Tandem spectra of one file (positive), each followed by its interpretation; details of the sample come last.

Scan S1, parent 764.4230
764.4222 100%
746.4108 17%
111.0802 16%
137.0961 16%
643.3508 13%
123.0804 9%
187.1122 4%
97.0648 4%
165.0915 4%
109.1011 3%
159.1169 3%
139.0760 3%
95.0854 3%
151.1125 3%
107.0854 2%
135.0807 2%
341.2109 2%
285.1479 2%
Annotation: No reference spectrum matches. No formula scored well. Losses from the precursor: H2O to 746.4108. Small ions: 165.0915 C10H13O2+, 159.1169 C12H15+, 151.1125 C10H15O+, 139.0760 C8H11O2+, 137.0961 C9H13O+, 135.0807 C9H11O+, 123.0804 C8H11O+, 109.1011 C8H13+, 107.0854 C8H11+, 97.0648 C6H9O+, 95.0854 C7H11+. RT 2.4 min.

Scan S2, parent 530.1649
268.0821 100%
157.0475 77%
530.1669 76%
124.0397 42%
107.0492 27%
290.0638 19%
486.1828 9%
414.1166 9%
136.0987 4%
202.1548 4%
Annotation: Ion formula probably C24H29NNaO11+. RT 2.4 min.
Assigned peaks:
  m/z 107.0492 C7H7O+
  m/z 124.0397 C6H6NO2+
  m/z 157.0475 C5H10NaO4+
  m/z 268.0821 C12H14NO6+
  m/z 290.0638 C12H13NNaO6+
  m/z 414.1166 C19H21NNaO8+
  m/z 530.1669 precursor

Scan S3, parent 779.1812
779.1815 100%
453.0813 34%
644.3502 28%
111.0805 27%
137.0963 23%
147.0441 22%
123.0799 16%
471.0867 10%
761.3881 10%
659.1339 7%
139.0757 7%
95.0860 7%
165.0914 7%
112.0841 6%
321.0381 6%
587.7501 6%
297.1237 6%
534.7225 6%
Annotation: Tentatively Isoorientin 2''-[p-coumaroyl-(->6)-glucoside], O=C(C=Cc1ccc(O)cc1)OCC1OC(OC2C(c3c(O)cc4oc(-c5ccc(O)c(O)c5)cc(=O)c4c3O)OC(CO)C(O)C2O)C(O)C(O)C1O or a related isomer (C36H36O18, [M+Na]+). RT 2.5 min.
Assigned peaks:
  m/z 95.0860 C7H11+
  m/z 111.0805 C7H11O+
  m/z 123.0799 C8H11O+
  m/z 137.0963 C9H13O+
  m/z 139.0757 C8H11O2+
  m/z 147.0441 C9H7O2+
  m/z 165.0914 C10H13O2+
  m/z 321.0381 C16H10NaO6+
  m/z 779.1815 precursor
Chance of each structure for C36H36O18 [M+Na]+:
  CC1OC(Oc2cc(O)c3c(=O)c(OC4OC(COC(=O)C=Cc5ccc(O)cc5)C(O)C(O)C4O)c(-c4ccc(O)c(O)c4)oc3c2)C(O)C(O)C1O: 0.08
  Isoorientin 2''-[p-coumaroyl-(->6)-glucoside], O=C(C=Cc1ccc(O)cc1)OCC1OC(OC2C(c3c(O)cc4oc(-c5ccc(O)c(O)c5)cc(=O)c4c3O)OC(CO)C(O)C2O)C(O)C(O)C1O: 0.05
  other: 0.87

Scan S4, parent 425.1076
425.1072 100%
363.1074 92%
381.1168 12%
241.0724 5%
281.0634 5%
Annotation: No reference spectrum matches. Ranked ion formulas (unconfirmed): C13H22N4O10P+, score 0.65. The first would be C13H21N4O10P as [M+H]+. If C13H22N4O10P+: peaks explained: 381.1168 C12H22N4O8P+, 363.1074 C12H20N4O7P+, 281.0634 C6H18O10P+, 241.0724 C12H9N4O2+. Losses from the precursor: CO2 to 381.1168. RT 2.5 min.

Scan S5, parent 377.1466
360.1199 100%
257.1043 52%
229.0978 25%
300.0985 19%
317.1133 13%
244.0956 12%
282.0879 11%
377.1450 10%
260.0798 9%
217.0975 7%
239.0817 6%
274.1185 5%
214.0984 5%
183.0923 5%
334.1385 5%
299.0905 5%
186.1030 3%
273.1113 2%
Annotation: Likely Riboflavin, Cc1cc2nc3c(=O)[nH]c(=O)nc-3n(CC(O)C(O)C(O)CO)c2cc1C (C17H20N4O6, [M+H]+). RT 2.6 min.
Assigned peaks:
  m/z 183.0923 C12H11N2+
  m/z 214.0984 C12H12N3O+
  m/z 217.0975 C12H13N2O2+
  m/z 229.0978 C13H13N2O2+
  m/z 239.0817 C14H11N2O2+
  m/z 244.0956 C12H12N4O2+•
  m/z 257.1043 C13H13N4O2+ from *Cn1c2nc(=O)[nH]c(=O)c-2nc2cc(C)c(C)cc21
  m/z 274.1185 C14H16N3O3+
  m/z 282.0879 C15H12N3O3+ (C2H9NO3 lost)
  m/z 300.0985 C15H14N3O4+ (C2H7NO2 lost)
  m/z 317.1133 C16H17N2O5+ (CH4N2O lost)
  m/z 360.1199 C17H18N3O6+ (NH3 lost)
  m/z 377.1450 precursor
Chance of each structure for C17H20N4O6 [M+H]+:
  Riboflavin, Cc1cc2nc3c(=O)[nH]c(=O)nc-3n(CC(O)C(O)C(O)CO)c2cc1C: 0.83
  other: 0.17

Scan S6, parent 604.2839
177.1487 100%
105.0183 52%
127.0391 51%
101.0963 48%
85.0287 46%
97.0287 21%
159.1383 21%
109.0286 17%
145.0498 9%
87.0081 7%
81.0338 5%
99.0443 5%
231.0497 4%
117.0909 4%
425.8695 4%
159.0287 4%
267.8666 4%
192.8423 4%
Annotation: Ion formula probably C24H46NO16+. RT 2.6 min.
Assigned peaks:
  m/z 81.0338 C5H5O+
  m/z 85.0287 C4H5O2+
  m/z 87.0081 C3H3O3+
  m/z 97.0287 C5H5O2+
  m/z 99.0443 C5H7O2+
  m/z 101.0963 C6H13O+
  m/z 105.0183 C3H5O4+
  m/z 109.0286 C6H5O2+
  m/z 117.0909 C6H13O2+
  m/z 127.0391 C6H7O3+
  m/z 145.0498 C6H9O4+
  m/z 159.0287 C6H7O5+
  m/z 159.1383 C9H19O2+
  m/z 177.1487 C9H21O3+
  m/z 231.0497 C9H11O7+

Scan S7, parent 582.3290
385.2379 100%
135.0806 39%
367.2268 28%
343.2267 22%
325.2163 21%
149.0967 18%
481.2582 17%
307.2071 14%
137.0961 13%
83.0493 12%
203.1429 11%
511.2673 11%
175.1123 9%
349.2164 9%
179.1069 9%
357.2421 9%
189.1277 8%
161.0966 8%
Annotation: Tentatively CC(=O)C1C(O)CC2(C)C3CC=C4C(CC(OC5OC(CO)C(O)C(O)C5O)C(=O)C4(C)C)C3(C)C(=O)CC12C or a related isomer (C30H44O10, [M+NH4]+). RT 2.6 min.
Assigned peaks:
  m/z 83.0493 C5H7O+
  m/z 135.0806 C9H11O+
  m/z 137.0961 C9H13O+
  m/z 149.0967 C10H13O+
  m/z 161.0966 C11H13O+
  m/z 175.1123 C12H15O+
  m/z 179.1069 C11H15O2+
  m/z 189.1277 C13H17O+
  m/z 203.1429 C14H19O+
  m/z 307.2071 C22H27O+
  m/z 325.2163 C22H29O2+
  m/z 343.2267 C22H31O3+
  m/z 357.2421 C23H33O3+
  m/z 385.2379 C24H33O4+
  m/z 481.2582 C29H37O6+
Chance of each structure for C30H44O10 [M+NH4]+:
  CC(=O)C1C(O)CC2(C)C3CC=C4C(CC(OC5OC(CO)C(O)C(O)C5O)C(=O)C4(C)C)C3(C)C(=O)CC12C: 0.39
  other: 0.61

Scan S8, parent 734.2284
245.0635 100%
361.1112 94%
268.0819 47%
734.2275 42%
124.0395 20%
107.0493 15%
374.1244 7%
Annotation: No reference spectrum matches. Ranked ion formulas (unconfirmed): C32H41NNaO17+, score 0.79. The first would be C32H41NO17 as [M+Na]+. If C32H41NNaO17+: peaks explained: 374.1244 C19H20NO7+, 361.1112 C13H22NaO10+, 268.0819 C12H14NO6+, 245.0635 C8H14NaO7+, 124.0395 C6H6NO2+, 107.0493 C7H7O+. RT 2.6 min.

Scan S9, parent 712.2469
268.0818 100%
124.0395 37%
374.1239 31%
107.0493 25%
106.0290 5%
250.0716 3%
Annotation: Ion formula probably C30H43NNaO17+. This ion alone may not settle the call. RT 2.6 min.
Assigned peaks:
  m/z 106.0290 C6H4NO+
  m/z 107.0493 C7H7O+
  m/z 124.0395 C6H6NO2+
  m/z 268.0818 C12H14NO6+
  m/z 374.1239 C19H20NO7+

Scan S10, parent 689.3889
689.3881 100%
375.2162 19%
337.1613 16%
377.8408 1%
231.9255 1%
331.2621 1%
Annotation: Ion formula probably C36H58NaO11+. RT 2.6 min.
Assigned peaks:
  m/z 331.2621 C20H36NaO2+
  m/z 337.1613 C16H26NaO6+
  m/z 689.3881 precursor

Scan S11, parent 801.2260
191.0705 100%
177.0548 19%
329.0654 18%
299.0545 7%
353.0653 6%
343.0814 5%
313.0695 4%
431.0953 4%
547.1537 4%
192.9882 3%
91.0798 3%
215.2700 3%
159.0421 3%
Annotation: C38H41O19+; most likely C38H40O19 as [M+H]+. No structure assigned. Class: Flavonoids. RT 2.6 min.
Assigned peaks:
  m/z 177.0548 C10H9O3+
  m/z 191.0705 C11H11O3+
  m/z 299.0545 C16H11O6+
  m/z 329.0654 C17H13O7+
  m/z 343.0814 C18H15O7+
  m/z 353.0653 C19H13O7+

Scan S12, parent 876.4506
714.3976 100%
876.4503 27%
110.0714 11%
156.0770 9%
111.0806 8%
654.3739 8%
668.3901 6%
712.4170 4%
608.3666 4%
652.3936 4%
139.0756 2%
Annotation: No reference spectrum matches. No formula scored well. Losses from the precursor: C6H10O5 to 714.3976. Small ions: 156.0770 C6H10N3O2+, 111.0806 C7H11O+, 110.0714 C5H8N3+. RT 2.6 min.

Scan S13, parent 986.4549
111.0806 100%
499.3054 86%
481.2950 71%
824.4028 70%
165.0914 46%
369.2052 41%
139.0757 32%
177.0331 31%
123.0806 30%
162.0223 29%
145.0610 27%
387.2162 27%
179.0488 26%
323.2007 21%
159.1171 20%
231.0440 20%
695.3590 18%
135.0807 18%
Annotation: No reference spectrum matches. No formula scored well. Losses from the precursor: C6H10O5 to 824.4028. Small ions: 159.1171 C12H15+, 145.0610 C5H9N2O3+, 135.0807 C9H11O+, 123.0806 C8H11O+, 111.0806 C7H11O+. RT 2.7 min.

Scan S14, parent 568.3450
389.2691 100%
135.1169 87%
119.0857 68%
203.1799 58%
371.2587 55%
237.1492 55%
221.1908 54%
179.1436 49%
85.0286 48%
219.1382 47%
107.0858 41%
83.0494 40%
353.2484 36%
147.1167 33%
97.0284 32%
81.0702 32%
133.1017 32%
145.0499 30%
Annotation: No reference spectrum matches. Ranked ion formulas (unconfirmed): C37H46NO4+, score 0.12. Small ions: 147.1167 C11H15+, 145.0499 C6H9O4+, 135.1169 C10H15+, 133.1017 C10H13+, 119.0857 C9H11+, 107.0858 C8H11+, 97.0284 C5H5O2+, 85.0286 C4H5O2+, 83.0494 C5H7O+, 81.0702 C6H9+. RT 2.7 min.

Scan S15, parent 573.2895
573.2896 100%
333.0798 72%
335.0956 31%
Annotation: Ion formula probably C26H46NaO12+. RT 2.7 min.
Assigned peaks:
  m/z 333.0798 C11H18NaO10+
  m/z 335.0956 C11H20NaO10+
  m/z 573.2896 precursor

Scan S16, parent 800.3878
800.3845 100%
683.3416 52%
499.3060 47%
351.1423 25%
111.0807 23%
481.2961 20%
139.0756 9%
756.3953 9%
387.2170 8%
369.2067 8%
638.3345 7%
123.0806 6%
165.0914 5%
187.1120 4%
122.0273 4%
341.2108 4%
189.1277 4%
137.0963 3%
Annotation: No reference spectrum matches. No formula scored well. Losses from the precursor: CO2 to 756.3953, C6H10O5 to 638.3345. Small ions: 137.0963 C9H13O+, 123.0806 C8H11O+, 111.0807 C7H11O+. RT 2.7 min.

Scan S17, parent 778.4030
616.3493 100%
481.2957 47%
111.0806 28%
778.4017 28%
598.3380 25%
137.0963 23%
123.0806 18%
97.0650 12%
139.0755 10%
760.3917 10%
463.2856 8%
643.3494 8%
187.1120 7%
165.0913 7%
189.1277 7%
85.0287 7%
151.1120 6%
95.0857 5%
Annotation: Ion formula probably C40H60NO14+. RT 2.8 min.
Assigned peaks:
  m/z 85.0287 C4H5O2+
  m/z 95.0857 C7H11+
  m/z 97.0650 C6H9O+
  m/z 111.0806 C7H11O+
  m/z 123.0806 C8H11O+
  m/z 137.0963 C9H13O+
  m/z 139.0755 C8H11O2+
  m/z 151.1120 C10H15O+
  m/z 165.0913 C10H13O2+
  m/z 187.1120 C13H15O+
  m/z 189.1277 C13H17O+
  m/z 463.2856 C30H39O4+
  m/z 481.2957 C30H41O5+
  m/z 598.3380 C34H48NO8+
  m/z 616.3493 C34H50NO9+
  m/z 643.3494 C36H51O10+
  m/z 760.3917 C40H58NO13+ (H2O lost)
  m/z 778.4017 precursor

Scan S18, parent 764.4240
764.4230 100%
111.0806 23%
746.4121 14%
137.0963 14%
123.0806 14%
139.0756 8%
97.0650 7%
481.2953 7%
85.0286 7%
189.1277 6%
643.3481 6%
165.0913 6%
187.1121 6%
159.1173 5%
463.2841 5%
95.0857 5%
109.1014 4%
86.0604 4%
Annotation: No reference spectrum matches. No formula scored well. Losses from the precursor: H2O to 746.4121. Small ions: 159.1173 C12H15+, 137.0963 C9H13O+, 123.0806 C8H11O+, 111.0806 C7H11O+, 109.1014 C8H13+, 97.0650 C6H9O+, 95.0857 C7H11+, 86.0604 C4H8NO+, 85.0286 C4H5O2+. RT 2.8 min.

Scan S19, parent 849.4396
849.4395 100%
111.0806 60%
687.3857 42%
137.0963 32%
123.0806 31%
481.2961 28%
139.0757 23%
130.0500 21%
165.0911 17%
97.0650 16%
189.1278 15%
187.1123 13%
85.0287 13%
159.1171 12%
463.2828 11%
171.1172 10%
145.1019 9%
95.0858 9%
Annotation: Ion formula probably C43H65N2O15+. This ion alone may not settle the call. RT 2.8 min.
Assigned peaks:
  m/z 85.0287 C4H5O2+
  m/z 95.0858 C7H11+
  m/z 97.0650 C6H9O+
  m/z 111.0806 C7H11O+
  m/z 123.0806 C8H11O+
  m/z 130.0500 C5H8NO3+
  m/z 137.0963 C9H13O+
  m/z 139.0757 C8H11O2+
  m/z 145.1019 C11H13+
  m/z 159.1171 C12H15+
  m/z 165.0911 C10H13O2+
  m/z 171.1172 C13H15+
  m/z 187.1123 C13H15O+
  m/z 189.1278 C13H17O+
  m/z 463.2828 C25H39N2O6+
  m/z 481.2961 C30H41O5+
  m/z 687.3857 C37H55N2O10+
  m/z 849.4395 precursor

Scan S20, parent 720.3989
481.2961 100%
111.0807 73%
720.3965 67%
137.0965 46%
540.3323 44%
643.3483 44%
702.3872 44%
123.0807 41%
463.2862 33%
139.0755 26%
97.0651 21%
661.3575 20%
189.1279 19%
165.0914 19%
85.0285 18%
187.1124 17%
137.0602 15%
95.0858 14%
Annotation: Ion formula probably C38H58NO12+. RT 2.8 min.
Assigned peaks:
  m/z 85.0285 C4H5O2+
  m/z 95.0858 C7H11+
  m/z 97.0651 C6H9O+
  m/z 111.0807 C7H11O+
  m/z 123.0807 C8H11O+
  m/z 137.0602 C8H9O2+
  m/z 137.0965 C9H13O+
  m/z 139.0755 C8H11O2+
  m/z 165.0914 C10H13O2+
  m/z 187.1124 C13H15O+
  m/z 189.1279 C13H17O+
  m/z 463.2862 C30H39O4+
  m/z 481.2961 C30H41O5+
  m/z 540.3323 C32H46NO6+
  m/z 643.3483 C36H51O10+ (C2H7NO2 lost)
  m/z 661.3575 C36H53O11+ (C2H5NO lost)
  m/z 702.3872 C38H56NO11+ (H2O lost)
  m/z 720.3965 precursor

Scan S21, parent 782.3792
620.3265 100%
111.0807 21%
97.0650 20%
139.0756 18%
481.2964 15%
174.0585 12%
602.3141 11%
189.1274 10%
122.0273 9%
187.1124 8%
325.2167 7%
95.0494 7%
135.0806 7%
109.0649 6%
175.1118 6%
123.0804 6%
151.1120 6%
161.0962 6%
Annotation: C39H60NO13S+; most likely C39H59NO13S as [M+H]+. No structure assigned. Class: Steroids and steroid derivatives. RT 2.8 min.
Assigned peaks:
  m/z 95.0494 C6H7O+
  m/z 97.0650 C6H9O+
  m/z 109.0649 C7H9O+
  m/z 111.0807 C7H11O+
  m/z 122.0273 C3H8NO2S+
  m/z 123.0804 C8H11O+
  m/z 135.0806 C9H11O+
  m/z 139.0756 C8H11O2+
  m/z 151.1120 C10H15O+
  m/z 161.0962 C11H13O+
  m/z 174.0585 C7H12NO2S+
  m/z 175.1118 C12H15O+
  m/z 187.1124 C13H15O+
  m/z 189.1274 C13H17O+
  m/z 325.2167 C22H29O2+
  m/z 481.2964 C30H41O5+
  m/z 602.3141 C33H48NO7S+
  m/z 620.3265 C33H50NO8S+

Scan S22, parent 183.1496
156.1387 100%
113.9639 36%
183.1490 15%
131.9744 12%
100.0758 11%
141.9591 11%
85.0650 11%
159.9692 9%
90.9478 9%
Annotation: C10H19N2O+; most likely C10H18N2O as [M+H]+. No structure assigned. This scan alone may not settle the call. RT 2.9 min.
Assigned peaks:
  m/z 85.0650 C5H9O+ (C5H10N2 lost)
  m/z 100.0758 C5H10NO+ (C5H9N lost)
  m/z 156.1387 C9H18NO+ (HCN lost)
  m/z 183.1490 precursor

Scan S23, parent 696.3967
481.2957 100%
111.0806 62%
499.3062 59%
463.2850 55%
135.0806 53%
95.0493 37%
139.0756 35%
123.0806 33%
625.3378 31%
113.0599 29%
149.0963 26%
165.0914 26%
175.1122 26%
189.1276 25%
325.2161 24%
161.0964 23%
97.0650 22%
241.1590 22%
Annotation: C36H58NO12+; most likely C36H54O12 as [M+NH4]+. No structure assigned. Class: Steroids and steroid derivatives. RT 2.9 min.
Assigned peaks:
  m/z 95.0493 C6H7O+
  m/z 97.0650 C6H9O+
  m/z 111.0806 C7H11O+
  m/z 113.0599 C6H9O2+
  m/z 123.0806 C8H11O+
  m/z 135.0806 C9H11O+
  m/z 139.0756 C8H11O2+
  m/z 149.0963 C10H13O+
  m/z 161.0964 C11H13O+
  m/z 165.0914 C10H13O2+
  m/z 175.1122 C12H15O+
  m/z 189.1276 C13H17O+
  m/z 241.1590 C17H21O+
  m/z 325.2161 C22H29O2+
  m/z 499.3062 C30H43O6+
  m/z 625.3378 C36H49O9+ (H9NO3 lost)
Chance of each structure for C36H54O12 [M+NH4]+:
  arvenin III, CC(C)(O)C=CC(=O)C(C)(O)C1C(O)CC2(C)C3CC=C4C(CC(OC5OC(CO)C(O)C(O)C5O)C(=O)C4(C)C)C3(C)C(=O)CC12C: 0.12
  other: 0.88

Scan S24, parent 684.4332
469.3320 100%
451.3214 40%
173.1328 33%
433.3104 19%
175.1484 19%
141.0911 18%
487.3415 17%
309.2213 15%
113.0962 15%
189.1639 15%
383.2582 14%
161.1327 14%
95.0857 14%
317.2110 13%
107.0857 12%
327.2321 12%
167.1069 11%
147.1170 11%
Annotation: C36H62NO11+; most likely C36H58O11 as [M+NH4]+. No structure assigned. RT 2.9 min.
Assigned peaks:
  m/z 95.0857 C7H11+
  m/z 107.0857 C8H11+
  m/z 113.0962 C7H13O+
  m/z 141.0911 C8H13O2+
  m/z 147.1170 C11H15+
  m/z 161.1327 C12H17+
  m/z 167.1069 C10H15O2+
  m/z 173.1328 C13H17+
  m/z 175.1484 C13H19+
  m/z 189.1639 C14H21+
  m/z 309.2213 C22H29O+
  m/z 317.2110 C20H29O3+
  m/z 327.2321 C22H31O2+
  m/z 487.3415 C30H47O5+

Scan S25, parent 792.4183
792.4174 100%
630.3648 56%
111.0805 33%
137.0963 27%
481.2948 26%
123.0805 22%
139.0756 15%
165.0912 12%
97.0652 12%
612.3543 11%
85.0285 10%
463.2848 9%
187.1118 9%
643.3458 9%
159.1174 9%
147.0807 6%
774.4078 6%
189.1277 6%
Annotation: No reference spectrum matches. No formula scored well. Losses from the precursor: H2O to 774.4078, C6H10O5 to 630.3648, C6H12O6 to 612.3543. Small ions: 159.1174 C12H15+, 137.0963 C9H13O+, 123.0805 C8H11O+, 111.0805 C7H11O+, 97.0652 C6H9O+, 85.0285 C4H5O2+. RT 3.0 min.

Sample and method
Source: Cucumis melo
Acquired on: Q Exactive
Preparation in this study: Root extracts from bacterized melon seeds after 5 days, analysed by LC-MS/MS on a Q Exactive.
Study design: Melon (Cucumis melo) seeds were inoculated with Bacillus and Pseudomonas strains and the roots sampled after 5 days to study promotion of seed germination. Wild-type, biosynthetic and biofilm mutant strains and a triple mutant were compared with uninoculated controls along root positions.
Time: 5 days
Setting: root position: inicio
Material: seed root
Treatment: uninoculated control
Title: Bacterized roots 3
